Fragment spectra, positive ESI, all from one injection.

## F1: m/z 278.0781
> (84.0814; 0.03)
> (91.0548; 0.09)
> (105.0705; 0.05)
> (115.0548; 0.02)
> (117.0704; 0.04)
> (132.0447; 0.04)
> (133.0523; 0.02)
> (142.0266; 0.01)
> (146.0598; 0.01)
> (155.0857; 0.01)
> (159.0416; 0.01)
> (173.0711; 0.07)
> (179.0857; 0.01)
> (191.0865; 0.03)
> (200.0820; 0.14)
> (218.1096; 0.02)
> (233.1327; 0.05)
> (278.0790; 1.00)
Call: Best ion formula, uncertain: C15H13NNaO3+. Retention 155 s.

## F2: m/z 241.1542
> (55.0550; 0.31) C4H7+
> (57.0707; 0.64) C4H9+
> (67.0549; 0.12) C5H7+
> (72.0815; 1.00) C4H10N+
> (73.0655; 0.89) C4H9O+
> (81.0707; 0.12) C6H9+
> (82.0658; 0.27) C5H8N+
> (83.0498; 0.44) C5H7O+
> (93.0704; 0.12) C7H9+
> (95.0861; 0.11) C7H11+
> (98.0605; 0.25) C5H8NO+
> (100.0762; 0.88) C5H10NO+
> (129.0480; 0.35)
> (145.0430; 0.21)
> (154.1226; 0.30) C9H16NO+ (C3H5NO2 lost)
> (181.1340; 0.24) C10H17N2O+ (C2H4O2 lost)
> (199.1450; 0.13) C10H19N2O2+ (C2H2O lost)
> (223.1666; 0.13)
Call: Best ion formula, uncertain: C12H21N2O3+. (p = 0.88). Retention 156 s.

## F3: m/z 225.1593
> (55.0550; 0.33) C4H7+
> (57.0707; 0.33) C4H9+
> (61.0404; 0.40)
> (67.0550; 0.23) C5H7+
> (81.0705; 0.26) C6H9+
> (83.0861; 0.44) C6H11+
> (95.0863; 0.29) C7H11+
> (98.9846; 0.33)
> (100.0762; 1.00) C5H10NO+
> (100.1126; 0.83) C6H14N+
> (125.0155; 0.26)
> (126.0189; 0.27)
> (143.1182; 0.28) C7H15N2O+ (C5H6O lost)
> (145.0865; 0.23)
> (179.1429; 0.19)
> (180.0662; 0.21)
> (198.1492; 0.80) C11H20NO2+ (HCN lost)
> (208.0606; 0.41)
Call: Best ion formula, uncertain: C12H21N2O2+. Another ion of the same compound would help confirm this. (p = 0.64). Retention 156 s.

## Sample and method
Organism or sample type: Mus musculus
MS platform: Q Exactive Plus
Treatment: uninfected control
Method: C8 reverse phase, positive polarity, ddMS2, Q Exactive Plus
Material: lung tissue
Latitude and longitude as deposited: 35.19 N, 97.44 W
Extract: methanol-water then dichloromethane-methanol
Health: healthy
Project: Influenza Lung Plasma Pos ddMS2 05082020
